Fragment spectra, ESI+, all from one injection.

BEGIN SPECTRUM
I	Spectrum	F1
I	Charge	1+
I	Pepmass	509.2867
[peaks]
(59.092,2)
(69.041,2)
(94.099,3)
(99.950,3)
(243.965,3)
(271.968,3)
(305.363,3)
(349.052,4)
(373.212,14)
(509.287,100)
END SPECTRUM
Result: Best ion formula, uncertain: C29H42NaO6+. Eluted at 7.7 min.

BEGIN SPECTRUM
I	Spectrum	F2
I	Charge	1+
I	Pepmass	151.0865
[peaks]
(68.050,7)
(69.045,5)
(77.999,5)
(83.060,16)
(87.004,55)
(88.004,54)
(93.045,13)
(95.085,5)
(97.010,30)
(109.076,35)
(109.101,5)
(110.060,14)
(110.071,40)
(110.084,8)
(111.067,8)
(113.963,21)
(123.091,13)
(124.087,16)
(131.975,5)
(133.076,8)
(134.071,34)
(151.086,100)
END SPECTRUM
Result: Losses from the precursor: H2O to 133.076, CO to 123.091, C2H2O to 109.076. Assigned ions: 110.060 C6H8NO+, 109.076 C6H9N2+, 83.060 C4H7N2+. Best ion formula, uncertain: C8H11N2O+. Eluted at 8.9 min.

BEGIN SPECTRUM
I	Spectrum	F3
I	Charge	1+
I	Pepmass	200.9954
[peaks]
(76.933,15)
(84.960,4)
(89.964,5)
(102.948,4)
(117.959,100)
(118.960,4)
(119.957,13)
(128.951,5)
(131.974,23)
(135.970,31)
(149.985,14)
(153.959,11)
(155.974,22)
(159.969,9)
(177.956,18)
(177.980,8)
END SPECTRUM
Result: Reads as inorganic or metal-containing ion. Confidence 0.80. Eluted at 12.0 min.

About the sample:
Organism or sample type: Mus musculus
Instrument: Q Exactive
This injection: method: C18 reverse phase, positive mode, Q Exactive; material: stool; extract: methanol-water (1:1); latitude and longitude as deposited: 42.06 N, 87.67 W; treatment: MV; strain: C57BL/6N; time: surgery; sleep: ad libitum
Data set: ONR Primary - Stool
